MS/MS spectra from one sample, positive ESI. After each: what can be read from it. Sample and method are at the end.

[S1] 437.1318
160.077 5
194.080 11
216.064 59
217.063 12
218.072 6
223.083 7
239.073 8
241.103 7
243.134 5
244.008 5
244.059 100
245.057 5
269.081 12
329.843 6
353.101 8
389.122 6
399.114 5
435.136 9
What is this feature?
Tentative formulas, best first: C18H21N4O9+ (88% of fragment height). Elutes at 3.3 min.

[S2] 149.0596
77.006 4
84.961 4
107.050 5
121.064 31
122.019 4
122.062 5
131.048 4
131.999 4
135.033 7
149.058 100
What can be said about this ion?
Losses from the precursor: CO to 121.064, C2H2O to 107.050. Tentative formulas, best first: C9H9O2+ (34% of fragment height). Assuming C9H9O2+: peaks explained: 121.064 C8H9O+, 107.050 C7H7O+. Elutes at 3.1 min.

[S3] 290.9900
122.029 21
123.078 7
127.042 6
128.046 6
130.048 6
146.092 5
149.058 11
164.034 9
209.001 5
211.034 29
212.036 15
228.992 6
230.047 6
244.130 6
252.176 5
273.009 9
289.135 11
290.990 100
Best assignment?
Losses from the precursor: SO3 to 211.034. Elutes at 3.1 min.

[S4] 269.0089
148.043 3
160.078 3
162.054 5
171.040 27
177.071 3
189.002 3
189.052 100 C9H10NaO3+ (loss of SO3)
189.105 3
190.056 14
190.085 3
206.028 3
207.108 3
208.062 17
230.083 3
253.129 4
267.228 4
267.269 5
269.011 74 precursor
What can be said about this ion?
Likely 3-(3-Hydroxyphenyl)propionic acid sulfate, O=C(O)CCc1cccc(OS(=O)(=O)O)c1 (C9H10O6S, [M+Na]+). Another ion of the same compound would help confirm this. Elutes at 3.1 min.

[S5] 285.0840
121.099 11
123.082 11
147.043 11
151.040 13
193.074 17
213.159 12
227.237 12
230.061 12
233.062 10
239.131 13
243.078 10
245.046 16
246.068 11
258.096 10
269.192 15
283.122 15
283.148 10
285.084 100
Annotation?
Best ion formula, uncertain: C13H14N2NaO4+. Another ion of the same compound would help confirm this. Elutes at 3.3 min.

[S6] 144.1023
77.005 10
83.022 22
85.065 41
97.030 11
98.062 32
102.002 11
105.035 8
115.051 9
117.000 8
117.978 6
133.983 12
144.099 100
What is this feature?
Losses from the precursor: C2H6O to 98.062. Elutes at 3.0 min.

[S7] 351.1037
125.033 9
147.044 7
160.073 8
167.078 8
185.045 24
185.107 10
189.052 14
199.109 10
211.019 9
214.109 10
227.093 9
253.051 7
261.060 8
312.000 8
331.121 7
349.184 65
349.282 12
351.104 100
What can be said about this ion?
Best ion formula, uncertain: C15H20NaO8+. A better scan would help confirm this. Elutes at 3.4 min.

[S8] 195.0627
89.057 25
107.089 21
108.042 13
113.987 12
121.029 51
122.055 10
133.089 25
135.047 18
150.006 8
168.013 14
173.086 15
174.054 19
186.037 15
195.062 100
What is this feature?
Best ion formula, uncertain: C8H12NaO4+. A better scan would help confirm this. Elutes at 3.6 min.

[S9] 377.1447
81.034 3 C5H5O+
99.041 3
120.087 3
145.070 3
170.068 3
172.086 12 C10H10N3+
173.088 5
191.042 3 C4H7N4O5+
195.057 3 C12H7N2O+
198.062 8
200.083 6 C11H10N3O+
217.082 3 C8H13N2O5+
243.088 56
244.089 4
248.017 4
359.144 5
360.164 3
377.146 100 precursor
Best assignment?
Tentatively Riboflavin, Cc1cc2nc3c(=O)[nH]c(=O)nc-3n(CC(O)C(O)C(O)CO)c2cc1C (C17H20N4O6, [M+H]+). Likely class: Pteridines and derivatives. Elutes at 3.6 min.
Structure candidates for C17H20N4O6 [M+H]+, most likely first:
- 0.56 Riboflavin, Cc1cc2nc3c(=O)[nH]c(=O)nc-3n(CC(O)C(O)C(O)CO)c2cc1C
- 0.06 Cc1ccc2c(nc3c(=O)[nH]c(=O)nc-3n2CC(O)C(O)C(O)CO)c1C
- 0.38 other

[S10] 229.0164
76.035 5
86.095 4
91.056 3
120.039 4
120.051 3
121.037 4
130.050 3
131.048 4
131.970 3
149.031 7
149.059 100 C9H9O2+ (loss of SO3)
150.063 15
154.095 3
186.957 8
194.991 3
204.972 4
215.015 3
229.017 56 precursor
Annotation?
Tentatively 3-(3-Hydroxyphenyl)propionic acid sulfate, O=C(O)CCc1cccc(OS(=O)(=O)O)c1 or a related isomer (C9H10O6S, [M+H-H2O]+). Another ion of the same compound would help confirm this. Elutes at 3.0 min.

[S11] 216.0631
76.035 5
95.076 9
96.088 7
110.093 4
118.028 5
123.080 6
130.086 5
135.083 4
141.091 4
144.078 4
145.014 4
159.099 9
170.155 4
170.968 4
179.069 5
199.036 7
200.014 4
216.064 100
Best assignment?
Best ion formula, uncertain: C10H11NNaO3+. Elutes at 3.2 min.

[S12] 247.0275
81.035 9
84.071 10
103.038 8 C4H7O3+
107.050 24 C7H7O+
121.065 61 C8H9O+
122.071 9
148.055 11
149.059 100 C9H9O2+ (loss of H2O4S)
150.061 8
167.028 10
182.061 10
187.007 34 C7H7O4S+ (loss of C2H4O2)
201.021 45 C8H9O4S+ (loss of CH2O2)
202.137 19
229.017 75 C9H9O5S+ (loss of H2O)
229.049 9
230.023 10
247.030 8 precursor
Best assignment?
Likely 3-(3-Hydroxyphenyl)propionic acid sulfate, O=C(O)CCc1cccc(OS(=O)(=O)O)c1 (C9H10O6S, [M+H]+). Elutes at 3.0 min.
Structure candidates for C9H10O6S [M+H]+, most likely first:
- 0.71 3-(3-Hydroxyphenyl)propionic acid sulfate, O=C(O)CCc1cccc(OS(=O)(=O)O)c1
- 0.29 other

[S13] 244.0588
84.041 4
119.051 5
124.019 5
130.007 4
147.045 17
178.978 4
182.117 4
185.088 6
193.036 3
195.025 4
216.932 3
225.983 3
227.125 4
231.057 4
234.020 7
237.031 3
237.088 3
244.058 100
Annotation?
The ion is C11H11NNaO4+. Another ion of the same compound would help confirm this. Elutes at 3.3 min.

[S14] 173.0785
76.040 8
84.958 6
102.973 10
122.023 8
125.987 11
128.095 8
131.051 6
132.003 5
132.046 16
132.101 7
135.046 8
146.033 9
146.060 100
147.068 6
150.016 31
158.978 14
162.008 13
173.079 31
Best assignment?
Best ion formula, uncertain: C6H14NaO4+. The call may need more than this one scan. Much of the strong signal is not assigned to this ion. Elutes at 3.5 min.

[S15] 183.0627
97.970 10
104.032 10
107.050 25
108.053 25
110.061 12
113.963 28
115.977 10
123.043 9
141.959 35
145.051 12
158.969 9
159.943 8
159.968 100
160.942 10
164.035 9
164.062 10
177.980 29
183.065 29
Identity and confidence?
Unknown. Elutes at 3.2 min.

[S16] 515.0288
76.039 5
126.057 9
149.983 5
189.050 17
231.041 4
250.085 5
254.059 4
268.929 4 C2H5O11S2+
268.975 10
269.008 100
270.002 9
271.035 5
290.986 5 C6H11O9S2+
321.068 6
353.024 5
397.097 5
401.067 5 C14H18NaO12+
433.118 4
What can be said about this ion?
Best ion formula, uncertain: C18H20NaO12S2+. Another ion of the same compound would help confirm this. Elutes at 3.2 min.

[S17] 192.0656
128.048 8
132.044 3
146.060 100 C9H8NO+ (loss of CH2O2)
147.063 9
174.056 46 C10H8NO2+ (loss of H2O)
175.061 4
192.066 47 precursor
Annotation?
Tentatively (2-oxo-2,3-dihydro-1H-indol-3-yl)acetic acid, O=C(O)CC1C(O)=Nc2ccccc21 or a related isomer (C10H9NO3, [M+H]+). Elutes at 3.5 min.
Structure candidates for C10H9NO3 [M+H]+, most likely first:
- 0.43 (2-oxo-2,3-dihydro-1H-indol-3-yl)acetic acid, O=C(O)CC1C(O)=Nc2ccccc21
- 0.03 4-hydroxy-1,2-dihydroquinoline-2-carboxylic acid, O=C(O)C1C=C(O)c2ccccc2N1
- 0.54 other

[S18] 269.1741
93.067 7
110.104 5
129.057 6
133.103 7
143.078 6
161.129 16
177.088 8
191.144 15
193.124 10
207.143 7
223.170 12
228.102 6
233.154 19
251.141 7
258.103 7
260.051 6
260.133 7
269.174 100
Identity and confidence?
Best ion formula, uncertain: C15H25O4+. Elutes at 3.6 min.

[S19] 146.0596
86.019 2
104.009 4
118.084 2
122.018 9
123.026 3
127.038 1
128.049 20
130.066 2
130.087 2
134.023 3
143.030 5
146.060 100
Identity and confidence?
Best ion formula, uncertain: C9H8NO+. Possibly formed in the source. Elutes at 3.6 min.

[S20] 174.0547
98.975 5
109.064 4
111.973 5
114.998 4
122.019 4
126.999 4
128.048 13
128.108 5
132.042 6
134.936 5
143.053 2
146.032 4
146.061 100 C9H8NO+ (loss of CO)
147.066 6
150.009 6
150.046 7
168.014 6
174.054 10 precursor
What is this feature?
Ion C10H8NO2+, likely [M+H]+ of C10H7NO2; structure open. A better scan would help confirm this. Elutes at 3.5 min.
Structure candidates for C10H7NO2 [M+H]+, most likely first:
- 0.38 2-quinolinecarboxylic acid, O=C(O)c1ccc2ccccc2n1
- 0.62 other

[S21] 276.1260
79.047 8
93.071 12 C7H9+
110.059 10
116.071 24
120.079 10
121.068 25 C5H13OS+
133.086 13 C6H13O3+
135.082 50 C9H11O+
162.071 8
163.078 41 C7H15O2S+
181.086 38 C10H13O3+ (loss of C2H9NOS)
182.090 22
199.099 26
227.106 8
247.118 8
251.105 8
259.097 100
276.124 82 precursor
Best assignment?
The ion is C12H22NO4S+. A better scan would help confirm this. Elutes at 3.6 min.

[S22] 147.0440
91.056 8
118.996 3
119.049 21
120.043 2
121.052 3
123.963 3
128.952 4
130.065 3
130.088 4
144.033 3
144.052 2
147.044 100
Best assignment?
The ion is C9H7O2+. Elutes at 3.2 min.

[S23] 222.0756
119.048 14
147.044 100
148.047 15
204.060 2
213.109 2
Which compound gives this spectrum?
Losses from the precursor: C2H5NO2 to 147.044. Tentative formulas, best first: C11H12NO4+ (38% of fragment height). Top candidate: [M+H]+ of C11H11NO4. Assuming C11H12NO4+: peaks explained: 147.044 C9H7O2+, 119.048 C8H7O+. Elutes at 3.3 min.

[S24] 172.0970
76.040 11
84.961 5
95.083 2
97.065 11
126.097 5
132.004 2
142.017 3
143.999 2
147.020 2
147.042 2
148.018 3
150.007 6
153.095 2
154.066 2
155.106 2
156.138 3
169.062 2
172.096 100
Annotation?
Ion C8H14NO3+, likely [M+H]+ of C8H13NO3; structure open. Elutes at 3.2 min.

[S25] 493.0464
121.065 12 C8H9O+
149.060 100 C9H9O2+
150.062 9
167.070 16 C9H11O3+
201.021 5 C8H9O4S+
223.024 2
229.017 68 C9H9O5S+
230.017 8
247.027 14
249.042 3
265.037 9
282.029 6
412.076 3
What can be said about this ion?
Best ion formula, uncertain: C18H21O12S2+. Elutes at 3.1 min.

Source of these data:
Species: Mus musculus
Acquired on: Bruker impact HD (Q-TOF)
Run details: material: urine; time: embryonic day 17.5
Project: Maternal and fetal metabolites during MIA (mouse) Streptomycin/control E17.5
Tags: microbiome, fetomaternal, pregnancy, antibiotics
